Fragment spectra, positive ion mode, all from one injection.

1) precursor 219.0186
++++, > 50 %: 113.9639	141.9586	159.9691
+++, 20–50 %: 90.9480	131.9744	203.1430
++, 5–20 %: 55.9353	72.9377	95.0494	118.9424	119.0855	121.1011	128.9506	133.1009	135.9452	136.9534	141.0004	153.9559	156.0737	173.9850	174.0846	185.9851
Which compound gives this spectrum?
Reads as inorganic or metal-containing ion. RT 2.0 min.

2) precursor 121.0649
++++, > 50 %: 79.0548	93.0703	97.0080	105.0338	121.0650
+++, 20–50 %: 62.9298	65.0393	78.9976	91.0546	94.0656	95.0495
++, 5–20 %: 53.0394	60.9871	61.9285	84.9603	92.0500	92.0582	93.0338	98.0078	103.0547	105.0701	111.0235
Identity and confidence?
Ion formula C8H9O+; adduct and structure open. RT 3.3 min.
Annotated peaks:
  m/z 53.0394 C4H5+ (C4H4O lost)
  m/z 65.0393 C5H5+ (C3H4O lost)
  m/z 79.0548 C6H7+ (C2H2O lost)
  m/z 91.0546 C7H7+ (CH2O lost)
  m/z 93.0338 C6H5O+ (C2H4 lost)
  m/z 93.0703 C7H9+ (CO lost)
  m/z 95.0495 C6H7O+ (C2H2 lost)
  m/z 103.0547 C8H7+ (H2O lost)
  m/z 105.0338 C7H5O+ (CH4 lost)
  m/z 121.0650 precursor

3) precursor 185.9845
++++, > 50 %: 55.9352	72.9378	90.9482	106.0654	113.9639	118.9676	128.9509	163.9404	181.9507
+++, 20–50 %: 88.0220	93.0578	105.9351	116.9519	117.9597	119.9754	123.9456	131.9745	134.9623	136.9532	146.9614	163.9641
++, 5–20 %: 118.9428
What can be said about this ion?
Reads as inorganic or metal-containing ion. RT 3.5 min.

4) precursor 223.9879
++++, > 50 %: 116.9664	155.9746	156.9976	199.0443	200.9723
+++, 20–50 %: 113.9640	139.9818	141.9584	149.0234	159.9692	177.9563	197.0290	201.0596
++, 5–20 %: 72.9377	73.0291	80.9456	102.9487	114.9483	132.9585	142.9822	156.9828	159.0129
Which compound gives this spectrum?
Reads as inorganic or metal-containing ion. RT 3.1 min.

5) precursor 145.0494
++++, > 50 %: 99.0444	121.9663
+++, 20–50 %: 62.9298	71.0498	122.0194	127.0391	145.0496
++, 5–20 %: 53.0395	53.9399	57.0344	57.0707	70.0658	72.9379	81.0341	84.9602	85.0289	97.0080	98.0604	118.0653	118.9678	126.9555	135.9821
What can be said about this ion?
Ion formula C6H9O4+; adduct and structure open. RT 4.0 min.

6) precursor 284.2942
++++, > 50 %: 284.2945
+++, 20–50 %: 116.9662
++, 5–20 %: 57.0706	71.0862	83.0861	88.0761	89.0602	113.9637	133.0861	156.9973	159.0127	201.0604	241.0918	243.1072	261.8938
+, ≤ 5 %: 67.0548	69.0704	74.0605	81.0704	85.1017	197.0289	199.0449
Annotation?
Ion C18H38NO+, likely [M+H]+ of C18H37NO; structure open. Some main peaks are unassigned, so the spectrum may be mixed. RT 2.0 min.

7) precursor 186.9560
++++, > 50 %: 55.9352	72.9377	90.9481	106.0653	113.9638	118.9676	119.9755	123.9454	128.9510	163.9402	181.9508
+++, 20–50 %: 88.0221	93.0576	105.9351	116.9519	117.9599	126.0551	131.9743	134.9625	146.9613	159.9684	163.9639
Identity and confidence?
Reads as inorganic or metal-containing ion. RT 1.9 min.

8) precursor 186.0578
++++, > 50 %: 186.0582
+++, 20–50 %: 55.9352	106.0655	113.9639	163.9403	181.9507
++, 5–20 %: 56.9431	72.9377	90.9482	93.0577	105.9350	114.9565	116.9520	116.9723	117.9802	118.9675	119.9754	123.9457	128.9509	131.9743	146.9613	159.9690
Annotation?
Ion formula probably C8H12NO2S+. This spectrum alone may not be enough to confirm it. Some main peaks are unassigned, so the spectrum may be mixed. RT 3.9 min.

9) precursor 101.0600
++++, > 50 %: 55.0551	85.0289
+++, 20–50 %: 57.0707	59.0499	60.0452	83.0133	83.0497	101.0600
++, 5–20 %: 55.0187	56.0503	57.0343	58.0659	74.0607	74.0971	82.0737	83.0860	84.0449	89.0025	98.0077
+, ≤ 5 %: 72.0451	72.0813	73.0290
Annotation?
Ion C5H9O2+, likely [M+H]+ of C5H8O2; structure open. RT 3.0 min.
Annotated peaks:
  m/z 55.0187 C3H3O+ (C2H6O lost)
  m/z 55.0551 C4H7+ (CH2O2 lost)
  m/z 57.0343 C3H5O+ (C2H4O lost)
  m/z 57.0707 C4H9+ (CO2 lost)
  m/z 59.0499 C3H7O+ (C2H2O lost)
  m/z 73.0290 C3H5O2+ (C2H4 lost)
  m/z 83.0497 C5H7O+ (H2O lost)
  m/z 85.0289 C4H5O2+ (CH4 lost)
  m/z 101.0600 precursor
Ranked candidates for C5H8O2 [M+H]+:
  5-valerolactone, O=C1CCCCO1, p=0.21
  2(3H)-Furanone, dihydro-3-methyl-, (R)-, CC1CCOC1=O, p=0.09
  CC1COC(=O)C1, p=0.05
  Gamma-Valerolactone, CC1CCC(=O)O1, p=0.03
  Tiglic acid, CC=C(C)C(=O)O, p=0.03
  something else, p=0.59

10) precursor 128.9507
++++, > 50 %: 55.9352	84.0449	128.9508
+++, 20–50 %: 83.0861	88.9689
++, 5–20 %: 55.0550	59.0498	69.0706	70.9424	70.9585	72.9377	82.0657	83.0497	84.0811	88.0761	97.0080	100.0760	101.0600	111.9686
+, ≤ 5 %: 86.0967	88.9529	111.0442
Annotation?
Reads as inorganic or metal-containing ion. RT 4.0 min.

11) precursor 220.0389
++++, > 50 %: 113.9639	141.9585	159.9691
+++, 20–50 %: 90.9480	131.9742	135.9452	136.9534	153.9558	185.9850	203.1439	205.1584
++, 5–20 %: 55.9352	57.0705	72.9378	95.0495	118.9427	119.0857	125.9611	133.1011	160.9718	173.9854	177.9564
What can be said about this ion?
Low-mass fragments fit 95.0495 C6H7O+. Formula: undetermined. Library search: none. RT 2.0 min.

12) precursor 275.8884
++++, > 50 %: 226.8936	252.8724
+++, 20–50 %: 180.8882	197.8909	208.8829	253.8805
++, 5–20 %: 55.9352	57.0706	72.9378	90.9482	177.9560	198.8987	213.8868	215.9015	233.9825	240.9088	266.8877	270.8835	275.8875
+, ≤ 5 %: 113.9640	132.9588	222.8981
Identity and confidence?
Reads as inorganic or metal-containing ion. RT 3.1 min.

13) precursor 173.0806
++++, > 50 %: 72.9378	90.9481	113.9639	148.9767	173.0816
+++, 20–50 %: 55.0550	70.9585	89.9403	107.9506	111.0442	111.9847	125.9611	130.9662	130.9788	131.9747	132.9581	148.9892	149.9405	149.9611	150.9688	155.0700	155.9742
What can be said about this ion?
Ion formula probably C8H13O4+. May be an in-source fragment. Some main peaks are unassigned, so the spectrum may be mixed. RT 2.1 min.

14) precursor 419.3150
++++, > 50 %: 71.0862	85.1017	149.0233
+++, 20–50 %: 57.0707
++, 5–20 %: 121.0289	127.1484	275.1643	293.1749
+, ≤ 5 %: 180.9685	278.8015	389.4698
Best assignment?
Ion C26H43O4+, likely [M+H]+ of C26H42O4; structure open. Likely class: Benzene and substituted derivatives. RT 1.8 min.
Annotated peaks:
  m/z 57.0707 C4H9+
  m/z 71.0862 C5H11+
  m/z 85.1017 C6H13+
  m/z 121.0289 C7H5O2+
  m/z 127.1484 C9H19+
  m/z 149.0233 C8H5O3+
  m/z 275.1643 C17H23O3+
  m/z 293.1749 C17H25O4+
Ranked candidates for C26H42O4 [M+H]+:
  Diisononyl phthalate, CC(C)CCCCCCOC(=O)c1ccccc1C(=O)OCCCCCCC(C)C, p=0.30
  Bis(3,5,5-trimethylhexyl) phthalate, CC(CCOC(=O)c1ccccc1C(=O)OCCC(C)CC(C)(C)C)CC(C)(C)C, p=0.05
  bis(2,4-dimethylheptyl) benzene-1,2-dicarboxylate, CCCC(C)CC(C)COC(=O)c1ccccc1C(=O)OCC(C)CC(C)CCC, p=0.03
  something else, p=0.62

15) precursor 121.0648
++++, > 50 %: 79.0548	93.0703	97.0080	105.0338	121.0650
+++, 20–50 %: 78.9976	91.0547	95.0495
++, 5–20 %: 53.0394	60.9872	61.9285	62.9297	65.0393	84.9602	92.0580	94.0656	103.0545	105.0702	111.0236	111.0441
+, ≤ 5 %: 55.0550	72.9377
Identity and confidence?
Ion formula C8H9O+; adduct and structure open. RT 1.9 min.
Annotated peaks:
  m/z 53.0394 C4H5+ (C4H4O lost)
  m/z 55.0550 C4H7+ (C4H2O lost)
  m/z 65.0393 C5H5+ (C3H4O lost)
  m/z 79.0548 C6H7+ (C2H2O lost)
  m/z 91.0547 C7H7+ (CH2O lost)
  m/z 93.0703 C7H9+ (CO lost)
  m/z 95.0495 C6H7O+ (C2H2 lost)
  m/z 103.0545 C8H7+ (H2O lost)
  m/z 105.0338 C7H5O+ (CH4 lost)
  m/z 121.0650 precursor

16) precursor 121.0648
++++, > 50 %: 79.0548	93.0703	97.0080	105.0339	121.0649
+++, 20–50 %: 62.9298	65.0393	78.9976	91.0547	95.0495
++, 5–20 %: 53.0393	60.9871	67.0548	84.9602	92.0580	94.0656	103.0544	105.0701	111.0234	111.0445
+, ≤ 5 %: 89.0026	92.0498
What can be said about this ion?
Ion formula C8H9O+; adduct and structure open. RT 2.7 min.
Annotated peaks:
  m/z 53.0393 C4H5+ (C4H4O lost)
  m/z 65.0393 C5H5+ (C3H4O lost)
  m/z 67.0548 C5H7+ (C3H2O lost)
  m/z 79.0548 C6H7+ (C2H2O lost)
  m/z 91.0547 C7H7+ (CH2O lost)
  m/z 93.0703 C7H9+ (CO lost)
  m/z 95.0495 C6H7O+ (C2H2 lost)
  m/z 103.0544 C8H7+ (H2O lost)
  m/z 105.0339 C7H5O+ (CH4 lost)
  m/z 121.0649 precursor

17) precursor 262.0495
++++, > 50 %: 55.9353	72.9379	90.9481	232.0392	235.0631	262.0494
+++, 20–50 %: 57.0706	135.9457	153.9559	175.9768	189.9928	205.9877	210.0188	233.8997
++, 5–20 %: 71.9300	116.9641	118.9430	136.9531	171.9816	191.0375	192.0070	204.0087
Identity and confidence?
Reads as inorganic or metal-containing ion. RT 3.9 min.

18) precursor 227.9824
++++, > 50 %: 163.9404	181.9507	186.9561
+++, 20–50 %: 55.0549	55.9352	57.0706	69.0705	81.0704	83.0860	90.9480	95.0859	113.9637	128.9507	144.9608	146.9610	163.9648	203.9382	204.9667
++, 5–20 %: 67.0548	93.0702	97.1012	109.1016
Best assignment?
Reads as inorganic or metal-containing ion. RT 2.8 min.

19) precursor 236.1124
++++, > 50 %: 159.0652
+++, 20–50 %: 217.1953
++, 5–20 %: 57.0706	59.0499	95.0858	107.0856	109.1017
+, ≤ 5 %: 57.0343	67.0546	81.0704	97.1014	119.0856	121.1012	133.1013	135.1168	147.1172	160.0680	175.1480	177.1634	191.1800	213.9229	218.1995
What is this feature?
Tentatively triacetin, CC(=O)OCC(COC(C)=O)OC(C)=O or a related isomer (C9H14O6, [M+NH4]+). RT 2.3 min.
Annotated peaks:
  m/z 57.0706 C4H9+
  m/z 59.0499 C3H7O+
  m/z 81.0704 C6H9+
  m/z 95.0858 C7H11+
  m/z 107.0856 C8H11+
  m/z 109.1017 C8H13+
  m/z 159.0652 C7H11O4+ (C2H7NO2 lost)
Ranked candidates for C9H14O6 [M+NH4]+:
  triacetin, CC(=O)OCC(COC(C)=O)OC(C)=O, p=0.45
  1,1-diacetyloxypropan-2-yl acetate, CC(=O)OC(C)C(OC(C)=O)OC(C)=O, p=0.15
  [2-acetyloxy-2-(2-oxopropoxy)ethyl] acetate, CC(=O)COC(COC(C)=O)OC(C)=O, p=0.05
  something else, p=0.35

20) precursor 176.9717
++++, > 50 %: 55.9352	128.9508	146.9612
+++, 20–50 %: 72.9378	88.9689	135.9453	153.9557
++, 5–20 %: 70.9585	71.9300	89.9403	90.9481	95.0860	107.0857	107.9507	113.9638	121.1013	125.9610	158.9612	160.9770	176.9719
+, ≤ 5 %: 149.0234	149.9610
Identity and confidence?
Reads as inorganic or metal-containing ion. RT 3.3 min.

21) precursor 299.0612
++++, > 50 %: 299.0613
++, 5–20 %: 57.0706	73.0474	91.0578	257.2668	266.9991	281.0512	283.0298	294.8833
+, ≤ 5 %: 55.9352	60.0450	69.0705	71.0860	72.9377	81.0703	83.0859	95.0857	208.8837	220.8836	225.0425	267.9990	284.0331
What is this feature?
Reads as iron adduct ion (FeC9H23O5S+). RT 2.9 min.

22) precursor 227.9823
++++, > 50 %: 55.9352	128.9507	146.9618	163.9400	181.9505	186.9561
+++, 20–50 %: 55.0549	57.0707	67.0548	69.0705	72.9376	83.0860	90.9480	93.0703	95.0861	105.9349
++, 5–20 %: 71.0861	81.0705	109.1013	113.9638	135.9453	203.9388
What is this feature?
Reads as inorganic or metal-containing ion. RT 4.0 min.

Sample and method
Study design: Arabidopsis Col-0 plants were locally inoculated with avirulent or virulent Pseudomonas syringae, or MgCl2 as control, to induce systemic acquired resistance. Metabolomics of local infected leaves and uninfected distal leaves was compared.
Run type: blank
Data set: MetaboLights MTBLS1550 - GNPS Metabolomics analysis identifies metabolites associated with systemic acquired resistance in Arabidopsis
